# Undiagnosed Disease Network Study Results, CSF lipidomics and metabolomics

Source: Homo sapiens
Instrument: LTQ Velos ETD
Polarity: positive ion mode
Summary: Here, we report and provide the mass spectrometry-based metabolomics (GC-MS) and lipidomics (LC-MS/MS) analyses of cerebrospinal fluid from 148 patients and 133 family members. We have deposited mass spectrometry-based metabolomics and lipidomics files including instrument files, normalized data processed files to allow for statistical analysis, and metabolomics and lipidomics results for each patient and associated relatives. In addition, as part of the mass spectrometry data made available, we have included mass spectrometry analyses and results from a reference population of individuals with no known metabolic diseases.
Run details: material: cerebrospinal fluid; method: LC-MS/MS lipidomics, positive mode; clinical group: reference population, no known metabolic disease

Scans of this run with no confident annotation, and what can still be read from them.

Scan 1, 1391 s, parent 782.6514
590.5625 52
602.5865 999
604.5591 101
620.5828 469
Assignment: Ion C46H88NO8+, likely [M+H]+ of C46H87NO8; structure open. Likely class: Sphingolipids. This scan alone may not settle the call.
Peak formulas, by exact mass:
- 604.5591: C43H72O+•
- 602.5865: C40H76NO2+

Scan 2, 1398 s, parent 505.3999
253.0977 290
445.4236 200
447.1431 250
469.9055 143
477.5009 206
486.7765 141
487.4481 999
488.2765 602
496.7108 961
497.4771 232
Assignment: Best ion formula, uncertain: C30H53N2O4+. This scan alone may not settle the call. Some main peaks are unassigned, so the spectrum may be mixed.

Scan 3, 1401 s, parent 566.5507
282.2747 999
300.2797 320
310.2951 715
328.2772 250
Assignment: The ion is C36H72NO3+. This scan alone may not settle the call. Some main peaks are unassigned, so the spectrum may be mixed.

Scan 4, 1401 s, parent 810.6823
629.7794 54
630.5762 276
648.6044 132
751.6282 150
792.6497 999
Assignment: The ion is C48H92NO8+. Likely class: Sphingolipids. This scan alone may not settle the call.
Peak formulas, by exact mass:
- 792.6497: C48H88O8+•
- 630.5762: C45H74O+•

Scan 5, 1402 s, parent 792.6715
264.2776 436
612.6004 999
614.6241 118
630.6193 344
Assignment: Best ion formula, uncertain: C48H90NO7+.

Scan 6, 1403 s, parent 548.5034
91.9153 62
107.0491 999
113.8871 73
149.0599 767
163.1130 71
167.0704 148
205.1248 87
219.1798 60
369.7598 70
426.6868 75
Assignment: Likely Irganox 1076, CCCCCCCCCCCCCCCCCCOC(=O)CCc1cc(C(C)(C)C)c(O)c(C(C)(C)C)c1 or a close isomer (C35H62O3, [M+NH4]+).
Peak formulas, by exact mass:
- 167.0704: C9H11O3+
- 149.0599: C9H9O2+
- 107.0491: C7H7O+
Chance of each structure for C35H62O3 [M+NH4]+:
- Irganox 1076, CCCCCCCCCCCCCCCCCCOC(=O)CCc1cc(C(C)(C)C)c(O)c(C(C)(C)C)c1 (0.81)
- something else (0.19)

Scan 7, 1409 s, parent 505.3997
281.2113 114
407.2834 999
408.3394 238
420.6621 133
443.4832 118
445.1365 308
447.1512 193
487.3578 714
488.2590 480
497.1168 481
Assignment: Best ion formula, uncertain: C30H53N2O4+. This scan alone may not settle the call. Some main peaks are unassigned, so the spectrum may be mixed.

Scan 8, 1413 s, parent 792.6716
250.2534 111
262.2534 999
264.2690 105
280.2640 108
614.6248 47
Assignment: Tentatively the lipid HexCer 42:2;O2 (C48H91NO8, [M+H-H2O]+).
Peak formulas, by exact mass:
- 614.6248: C42H80NO+
- 280.2640: C18H34NO+
- 264.2690: C18H34N+
- 262.2534: C18H32N+
- 250.2534: C17H32N+

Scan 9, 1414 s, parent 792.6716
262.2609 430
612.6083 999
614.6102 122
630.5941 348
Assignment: Tentatively the lipid HexCer 42:2;O2 (C48H91NO8, [M+H-H2O]+). This scan alone may not settle the call.
Peak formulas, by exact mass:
- 630.5941: C42H78O3+•
- 612.6083: C42H78NO+

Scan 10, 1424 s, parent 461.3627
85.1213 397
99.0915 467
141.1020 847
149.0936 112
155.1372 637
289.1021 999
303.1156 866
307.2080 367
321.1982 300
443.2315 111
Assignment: Low-mass fragments fit 141.1020 C7H13N2O+, 99.0915 C5H11N2+. No formula scored well. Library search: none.

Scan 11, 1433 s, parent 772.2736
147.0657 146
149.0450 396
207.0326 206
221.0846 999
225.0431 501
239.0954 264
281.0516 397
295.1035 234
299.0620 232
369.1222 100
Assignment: Low-mass fragments fit 149.0450 C5H9O5+, 147.0657 C6H11O4+. No formula scored well. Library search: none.

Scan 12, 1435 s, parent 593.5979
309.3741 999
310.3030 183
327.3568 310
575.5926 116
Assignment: Best ion formula, uncertain: C38H77N2O2+. This scan alone may not settle the call. Some main peaks are unassigned, so the spectrum may be mixed.

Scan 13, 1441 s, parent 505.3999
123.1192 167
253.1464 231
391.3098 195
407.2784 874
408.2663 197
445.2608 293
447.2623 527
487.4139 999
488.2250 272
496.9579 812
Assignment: Best ion formula, uncertain: C30H53N2O4+. This scan alone may not settle the call. Some main peaks are unassigned, so the spectrum may be mixed.

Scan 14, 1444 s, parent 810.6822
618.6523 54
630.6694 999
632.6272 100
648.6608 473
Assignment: The ion is C48H92NO8+. Likely class: Sphingolipids. This scan alone may not settle the call.
Peak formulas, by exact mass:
- 632.6272: C46H80+•

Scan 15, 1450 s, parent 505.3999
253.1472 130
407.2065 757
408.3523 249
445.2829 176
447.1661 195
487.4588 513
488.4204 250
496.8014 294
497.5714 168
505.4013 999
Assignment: Best ion formula, uncertain: C30H53N2O4+. This scan alone may not settle the call. Some main peaks are unassigned, so the spectrum may be mixed.

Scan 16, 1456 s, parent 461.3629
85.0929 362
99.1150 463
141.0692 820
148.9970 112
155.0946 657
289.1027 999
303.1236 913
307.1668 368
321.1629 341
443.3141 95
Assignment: The ion is C29H49O4+. This scan alone may not settle the call. Some main peaks are unassigned, so the spectrum may be mixed.

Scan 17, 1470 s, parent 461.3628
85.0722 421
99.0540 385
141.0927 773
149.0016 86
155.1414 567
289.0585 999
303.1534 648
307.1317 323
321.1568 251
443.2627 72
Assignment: The ion is C29H49O4+. This scan alone may not settle the call. Some main peaks are unassigned, so the spectrum may be mixed.

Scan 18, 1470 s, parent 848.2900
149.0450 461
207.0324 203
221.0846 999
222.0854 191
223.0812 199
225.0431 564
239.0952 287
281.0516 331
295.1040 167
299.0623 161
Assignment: Low-mass fragments fit 149.0450 C5H9O5+. No formula scored well. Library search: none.

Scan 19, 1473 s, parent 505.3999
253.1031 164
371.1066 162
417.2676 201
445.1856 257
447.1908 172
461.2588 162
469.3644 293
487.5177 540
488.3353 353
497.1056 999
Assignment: Best ion formula, uncertain: C30H53N2O4+. This scan alone may not settle the call. Some main peaks are unassigned, so the spectrum may be mixed.

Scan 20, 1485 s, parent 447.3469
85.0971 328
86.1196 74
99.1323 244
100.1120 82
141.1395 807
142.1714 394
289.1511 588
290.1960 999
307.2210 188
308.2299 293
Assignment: Best ion formula, uncertain: C28H47O4+. This scan alone may not settle the call. Some main peaks are unassigned, so the spectrum may be mixed.

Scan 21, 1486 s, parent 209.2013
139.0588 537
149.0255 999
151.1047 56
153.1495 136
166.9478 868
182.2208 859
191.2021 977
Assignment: Best ion formula, uncertain: C13H25N2+. This scan alone may not settle the call. Some main peaks are unassigned, so the spectrum may be mixed.

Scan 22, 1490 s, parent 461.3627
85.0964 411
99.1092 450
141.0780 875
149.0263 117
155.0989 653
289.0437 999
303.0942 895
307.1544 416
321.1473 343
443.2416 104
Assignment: The ion is C29H49O4+. This scan alone may not settle the call. Some main peaks are unassigned, so the spectrum may be mixed.

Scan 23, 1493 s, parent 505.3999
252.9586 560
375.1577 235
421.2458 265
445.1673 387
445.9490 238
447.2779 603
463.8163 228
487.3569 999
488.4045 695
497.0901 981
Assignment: Best ion formula, uncertain: C30H53N2O4+. This scan alone may not settle the call.

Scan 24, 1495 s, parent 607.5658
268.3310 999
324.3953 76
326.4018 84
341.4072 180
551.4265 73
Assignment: The ion is C39H75O4+. This scan alone may not settle the call. Some main peaks are unassigned, so the spectrum may be mixed.

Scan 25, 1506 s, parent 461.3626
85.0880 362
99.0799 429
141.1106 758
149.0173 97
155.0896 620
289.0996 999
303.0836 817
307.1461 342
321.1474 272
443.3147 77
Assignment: The ion is C29H49O4+. This scan alone may not settle the call. Some main peaks are unassigned, so the spectrum may be mixed.

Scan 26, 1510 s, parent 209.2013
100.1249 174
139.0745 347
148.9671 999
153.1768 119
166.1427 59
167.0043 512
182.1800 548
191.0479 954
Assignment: The ion is C13H25N2+. This scan alone may not settle the call. Some main peaks are unassigned, so the spectrum may be mixed.

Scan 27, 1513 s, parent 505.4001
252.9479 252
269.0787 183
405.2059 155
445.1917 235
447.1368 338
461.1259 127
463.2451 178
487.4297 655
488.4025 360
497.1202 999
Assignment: Best ion formula, uncertain: C30H53N2O4+. This scan alone may not settle the call. Some main peaks are unassigned, so the spectrum may be mixed.

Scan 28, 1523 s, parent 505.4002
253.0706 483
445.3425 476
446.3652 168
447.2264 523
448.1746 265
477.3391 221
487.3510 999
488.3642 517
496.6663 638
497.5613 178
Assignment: Best ion formula, uncertain: C30H53N2O4+. This scan alone may not settle the call. Some main peaks are unassigned, so the spectrum may be mixed.

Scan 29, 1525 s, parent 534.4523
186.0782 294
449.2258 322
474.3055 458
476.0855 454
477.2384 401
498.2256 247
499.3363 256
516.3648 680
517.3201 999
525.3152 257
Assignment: Best ion formula, uncertain: C33H60NO4+. This scan alone may not settle the call.

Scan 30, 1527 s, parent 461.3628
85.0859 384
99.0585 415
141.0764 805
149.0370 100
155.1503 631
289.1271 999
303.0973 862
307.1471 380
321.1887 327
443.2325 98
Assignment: The ion is C29H49O4+. This scan alone may not settle the call. Some main peaks are unassigned, so the spectrum may be mixed.

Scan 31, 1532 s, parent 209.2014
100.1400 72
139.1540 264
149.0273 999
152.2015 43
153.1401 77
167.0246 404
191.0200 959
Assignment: The ion is C13H25N2+. This scan alone may not settle the call. Some main peaks are unassigned, so the spectrum may be mixed.

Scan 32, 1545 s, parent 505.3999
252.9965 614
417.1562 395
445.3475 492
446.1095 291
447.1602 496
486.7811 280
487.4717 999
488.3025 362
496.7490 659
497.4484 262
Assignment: Best ion formula, uncertain: C30H53N2O4+. This scan alone may not settle the call.

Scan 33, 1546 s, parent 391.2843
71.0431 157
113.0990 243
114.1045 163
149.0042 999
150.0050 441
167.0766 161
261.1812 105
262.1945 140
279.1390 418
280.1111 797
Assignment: Best ion formula, uncertain: C24H39O4+. Some main peaks are unassigned, so the spectrum may be mixed.

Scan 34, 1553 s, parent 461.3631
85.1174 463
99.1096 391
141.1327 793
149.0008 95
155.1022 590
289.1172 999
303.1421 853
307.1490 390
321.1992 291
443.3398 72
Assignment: The ion is C29H49O4+. This scan alone may not settle the call. Some main peaks are unassigned, so the spectrum may be mixed.
